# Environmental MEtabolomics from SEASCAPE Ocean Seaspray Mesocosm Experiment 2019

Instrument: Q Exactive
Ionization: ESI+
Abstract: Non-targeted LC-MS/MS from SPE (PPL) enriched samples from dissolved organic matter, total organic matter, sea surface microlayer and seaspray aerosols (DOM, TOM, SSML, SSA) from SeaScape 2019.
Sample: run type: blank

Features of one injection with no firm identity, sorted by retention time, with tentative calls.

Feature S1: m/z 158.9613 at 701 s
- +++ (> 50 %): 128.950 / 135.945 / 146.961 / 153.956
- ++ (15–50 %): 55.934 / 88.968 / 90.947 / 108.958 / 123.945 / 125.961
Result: Reads as inorganic or metal-containing ion. Confidence 0.80.

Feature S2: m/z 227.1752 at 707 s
- +++ (> 50 %): 100.112 [C6H14N+] / 227.175 [C12H23N2O2+ precursor]
- ++ (15–50 %): 209.165 [C12H21N2O+ loss of H2O]
- + (≤ 15 %): 77.058 / 83.085 / 84.071 / 114.090 [C6H12NO+] / 129.869 / 154.820 / 209.095
Result: Ion C12H23N2O2+, likely [M+H]+ of C12H22N2O2; structure open. Confidence 0.82.

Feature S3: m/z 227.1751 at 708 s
- +++ (> 50 %): 100.112 [C6H14N+] / 227.175 [C12H23N2O2+ precursor]
- ++ (15–50 %): 209.164 [C12H21N2O+ loss of H2O]
- + (≤ 15 %): 83.085 / 86.937 / 96.080 [C6H10N+] / 114.090 [C6H12NO+] / 124.858 / 181.176 / 199.111
Result: Ion C12H23N2O2+, likely [M+H]+ of C12H22N2O2; structure open. Confidence 0.82.
Ranked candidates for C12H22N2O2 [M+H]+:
- 1,8-diazacyclotetradecane-2,7-dione, O=C1CCCCC(=O)NCCCCCCN1, p=0.37
- other, p=0.63

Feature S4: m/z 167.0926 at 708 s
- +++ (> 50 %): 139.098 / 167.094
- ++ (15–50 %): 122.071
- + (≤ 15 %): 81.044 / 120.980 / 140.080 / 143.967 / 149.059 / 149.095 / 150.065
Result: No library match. Formula candidates: C7H11N4O+, score 0.72. Under C7H11N4O+: fragments: 139.098 C6H11N4+, 122.071 C6H8N3+, 81.044 C4H5N2+. Neutral losses: CO to 139.098, CH3NO to 122.071.

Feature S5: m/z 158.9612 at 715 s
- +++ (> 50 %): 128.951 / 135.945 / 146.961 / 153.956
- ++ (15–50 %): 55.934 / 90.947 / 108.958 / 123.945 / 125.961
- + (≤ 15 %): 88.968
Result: Reads as inorganic or metal-containing ion. Confidence 0.80.

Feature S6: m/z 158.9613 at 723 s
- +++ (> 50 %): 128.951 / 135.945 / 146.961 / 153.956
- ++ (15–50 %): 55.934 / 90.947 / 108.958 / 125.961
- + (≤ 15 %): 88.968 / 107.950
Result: Reads as inorganic or metal-containing ion. Confidence 0.80.

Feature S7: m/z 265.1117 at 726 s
- +++ (> 50 %): 122.071 [C6H8N3+] / 265.111 [C12H17N4OS+ precursor]
- ++ (15–50 %): 123.079 [C6H9N3+•] / 220.089 [C11H14N3S+ loss of CH3NO] / 237.115
- + (≤ 15 %): 116.053 [C5H10NS+] / 135.118 / 149.023 / 191.070 / 247.133
Result: Best ion formula, uncertain: C12H17N4OS+. This spectrum alone may not be enough to confirm it. Confidence 0.73.

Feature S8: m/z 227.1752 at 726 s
- +++ (> 50 %): 100.112 [C6H14N+] / 227.175 [C12H23N2O2+ precursor]
- ++ (15–50 %): 209.165 [C12H21N2O+ loss of H2O]
- + (≤ 15 %): 83.085 [C6H11+] / 114.091 [C6H12NO+] / 135.080 / 167.070 / 168.097 / 182.837 / 184.003
Result: Ion C12H23N2O2+, likely [M+H]+ of C12H22N2O2; structure open. Confidence 0.82.
Ranked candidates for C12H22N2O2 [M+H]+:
- 1,8-diazacyclotetradecane-2,7-dione, O=C1CCCCC(=O)NCCCCCCN1, p=0.37
- other, p=0.63

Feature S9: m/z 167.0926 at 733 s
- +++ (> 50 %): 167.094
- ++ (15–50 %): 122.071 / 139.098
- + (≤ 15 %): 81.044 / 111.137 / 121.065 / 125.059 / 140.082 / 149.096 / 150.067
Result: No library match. Formula candidates: C7H11N4O+, score 0.78. Under C7H11N4O+: fragments: 150.067 C7H8N3O+, 140.082 C6H10N3O+, 139.098 C6H11N4+, 122.071 C6H8N3+, 81.044 C4H5N2+. Neutral losses: HCN to 140.082, CO to 139.098, CH3NO to 122.071.

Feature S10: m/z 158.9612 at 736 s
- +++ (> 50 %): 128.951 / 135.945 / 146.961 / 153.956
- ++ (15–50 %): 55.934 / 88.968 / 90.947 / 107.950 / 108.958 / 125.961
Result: Reads as inorganic or metal-containing ion. Confidence 0.80.

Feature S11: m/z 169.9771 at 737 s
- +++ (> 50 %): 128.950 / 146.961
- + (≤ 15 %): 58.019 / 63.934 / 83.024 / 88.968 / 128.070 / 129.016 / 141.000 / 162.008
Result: Reads as inorganic or metal-containing ion. Confidence 0.80.

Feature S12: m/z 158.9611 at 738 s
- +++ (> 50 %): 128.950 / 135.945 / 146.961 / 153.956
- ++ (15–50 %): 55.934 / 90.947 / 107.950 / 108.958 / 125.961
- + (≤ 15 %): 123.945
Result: Reads as inorganic or metal-containing ion. Confidence 0.80.

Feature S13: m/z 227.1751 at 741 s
- +++ (> 50 %): 100.112 [C6H14N+] / 227.175 [C12H23N2O2+ precursor]
- ++ (15–50 %): 209.164 [C12H21N2O+ loss of H2O]
- + (≤ 15 %): 83.085 [C6H11+] / 103.058 / 124.830 / 124.984 / 128.063 / 221.904 / 224.772
Result: Ion C12H23N2O2+, likely [M+H]+ of C12H22N2O2; structure open. Confidence 0.83.
Ranked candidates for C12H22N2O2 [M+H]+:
- 1,8-diazacyclotetradecane-2,7-dione, O=C1CCCCC(=O)NCCCCCCN1, p=0.37
- other, p=0.63

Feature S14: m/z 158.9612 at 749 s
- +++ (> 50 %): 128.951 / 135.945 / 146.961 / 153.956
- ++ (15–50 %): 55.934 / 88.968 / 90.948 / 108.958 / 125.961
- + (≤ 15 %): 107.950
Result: Reads as inorganic or metal-containing ion. Confidence 0.80.

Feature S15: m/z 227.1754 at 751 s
- +++ (> 50 %): 100.112 [C6H14N+] / 227.175 [C12H23N2O2+ precursor]
- ++ (15–50 %): 209.165 [C12H21N2O+ loss of H2O]
- + (≤ 15 %): 65.069 / 74.068 / 114.091 [C6H12NO+] / 114.103 / 167.070 / 210.055 / 221.905
Result: Ion C12H23N2O2+, likely [M+H]+ of C12H22N2O2; structure open. Confidence 0.81.

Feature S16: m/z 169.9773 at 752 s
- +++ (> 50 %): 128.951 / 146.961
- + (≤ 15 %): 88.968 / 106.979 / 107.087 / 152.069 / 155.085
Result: Reads as inorganic or metal-containing ion. Confidence 0.80.

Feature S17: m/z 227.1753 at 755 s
- +++ (> 50 %): 100.112 [C6H14N+] / 227.175 [C12H23N2O2+ precursor]
- ++ (15–50 %): 209.165 [C12H21N2O+ loss of H2O]
- + (≤ 15 %): 94.934 / 96.080 [C6H10N+] / 97.867 / 171.805 / 199.112 / 221.903 / 225.087
Result: Ion C12H23N2O2+, likely [M+H]+ of C12H22N2O2; structure open. Confidence 0.82.
Ranked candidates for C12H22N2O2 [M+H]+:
- 1,8-diazacyclotetradecane-2,7-dione, O=C1CCCCC(=O)NCCCCCCN1, p=0.37
- other, p=0.63

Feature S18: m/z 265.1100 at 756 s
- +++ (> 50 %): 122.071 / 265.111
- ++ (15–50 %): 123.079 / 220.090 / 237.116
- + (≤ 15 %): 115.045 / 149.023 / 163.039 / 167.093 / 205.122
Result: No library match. No confident formula. Neutral losses: CO to 237.116. Fragments with one fitting formula: 167.093 C7H11N4O+, 122.071 C6H8N3+.

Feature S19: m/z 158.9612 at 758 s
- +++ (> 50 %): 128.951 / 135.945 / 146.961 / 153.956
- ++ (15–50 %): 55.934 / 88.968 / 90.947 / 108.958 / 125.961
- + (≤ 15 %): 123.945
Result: Reads as inorganic or metal-containing ion. Confidence 0.80.

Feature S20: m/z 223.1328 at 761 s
- +++ (> 50 %): 223.132 [C13H19O3+ precursor]
- ++ (15–50 %): 177.127 [C12H17O+ loss of CH2O2]
- + (≤ 15 %): 97.064 [C6H9O+] / 149.060 [C9H9O2+ loss of C4H10O] / 159.115 / 163.074 [C10H11O2+ loss of C3H8O] / 163.111 [C11H15O+ loss of C2H4O2] / 177.090 / 181.121 [C11H17O2+ loss of C2H2O] / 205.121 [C13H17O2+ loss of H2O]
Result: Ion C13H19O3+, likely [M+H]+ of C13H18O3; structure open. Confidence 0.82.
Ranked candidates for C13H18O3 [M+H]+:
- 3-Hydroxyibuprofen, CC(CO)Cc1ccc(C(C)C(=O)O)cc1, p=0.22
- CC1(C)CCCC2(C)C(=O)OC(=O)C3CC312, p=0.05
- CC1=C2CC(C(=O)O)CCC(C)C2CC1=O, p=0.03
- other, p=0.70

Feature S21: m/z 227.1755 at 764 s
- +++ (> 50 %): 100.112 [C6H14N+] / 227.175 [C12H23N2O2+ precursor]
- ++ (15–50 %): 209.165 [C12H21N2O+ loss of H2O]
- + (≤ 15 %): 96.080 / 114.090 [C6H12NO+] / 147.147 / 169.832 / 219.920 / 222.000 / 222.039
Result: Ion C12H23N2O2+, likely [M+H]+ of C12H22N2O2; structure open. Confidence 0.82.

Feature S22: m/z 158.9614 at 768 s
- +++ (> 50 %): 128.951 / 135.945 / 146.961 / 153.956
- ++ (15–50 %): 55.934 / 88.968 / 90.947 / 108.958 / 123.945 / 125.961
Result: Reads as inorganic or metal-containing ion. Confidence 0.80.

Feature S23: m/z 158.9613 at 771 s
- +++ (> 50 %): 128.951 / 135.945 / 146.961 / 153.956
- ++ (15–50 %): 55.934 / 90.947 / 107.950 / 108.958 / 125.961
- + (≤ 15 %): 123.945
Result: Reads as inorganic or metal-containing ion. Confidence 0.80.

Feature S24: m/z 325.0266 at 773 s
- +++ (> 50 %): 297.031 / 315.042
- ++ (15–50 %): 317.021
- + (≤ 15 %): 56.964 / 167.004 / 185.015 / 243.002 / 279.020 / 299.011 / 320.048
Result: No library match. No confident formula. Neutral losses: CO to 297.031, CH2O2 to 279.020.

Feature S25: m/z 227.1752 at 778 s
- +++ (> 50 %): 100.112 [C6H14N+] / 227.175 [C12H23N2O2+ precursor]
- ++ (15–50 %): 209.164 [C12H21N2O+ loss of H2O]
- + (≤ 15 %): 88.917 / 96.080 [C6H10N+] / 114.090 [C6H12NO+] / 114.908 / 209.096 / 214.052 / 215.177
Result: Ion C12H23N2O2+, likely [M+H]+ of C12H22N2O2; structure open. A better scan would help confirm this. Confidence 0.78.

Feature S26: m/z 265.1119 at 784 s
- +++ (> 50 %): 122.071 [C6H8N3+] / 265.111 [C12H17N4OS+ precursor]
- ++ (15–50 %): 123.079 [C6H9N3+•] / 220.090 [C11H14N3S+ loss of CH3NO] / 237.116 [C11H17N4S+ loss of CO]
- + (≤ 15 %): 247.056
Result: Best ion formula, uncertain: C12H17N4OS+. Confidence 0.52.

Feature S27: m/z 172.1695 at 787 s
- +++ (> 50 %): 172.169 [C10H22NO+ precursor]
- + (≤ 15 %): 60.045 [C2H6NO+] / 116.107 [C6H14NO+ loss of C4H8] / 125.961 / 126.037 / 130.159 [C8H20N+ loss of C2H2O] / 130.966 / 148.977 / 166.987
Result: Tentatively N,N-Dibutylacetamide, CCCCN(CCCC)C(C)=O (C10H21NO, [M+H]+). Class: Carboxylic acids and derivatives. Confidence 0.64.
Ranked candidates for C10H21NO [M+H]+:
- N,N-Dibutylacetamide, CCCCN(CCCC)C(C)=O, p=0.64
- other, p=0.36

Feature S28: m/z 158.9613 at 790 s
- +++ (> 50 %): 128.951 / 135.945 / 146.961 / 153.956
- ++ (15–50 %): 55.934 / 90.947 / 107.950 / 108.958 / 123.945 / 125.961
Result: Reads as inorganic or metal-containing ion. Confidence 0.80.

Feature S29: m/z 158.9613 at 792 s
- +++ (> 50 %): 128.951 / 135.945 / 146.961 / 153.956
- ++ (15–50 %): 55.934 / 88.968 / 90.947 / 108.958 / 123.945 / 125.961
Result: Reads as inorganic or metal-containing ion. Confidence 0.80.

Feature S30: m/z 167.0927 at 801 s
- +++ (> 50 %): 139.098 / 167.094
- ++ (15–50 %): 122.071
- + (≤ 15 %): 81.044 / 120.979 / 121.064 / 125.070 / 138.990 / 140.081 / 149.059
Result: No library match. Formula candidates: C7H11N4O+, score 0.58. Under C7H11N4O+: peaks explained: 140.081 C6H10N3O+, 139.098 C6H11N4+, 125.070 C6H9N2O+, 122.071 C6H8N3+, 81.044 C4H5N2+. Neutral losses: HCN to 140.081, CO to 139.098, CH3NO to 122.071.
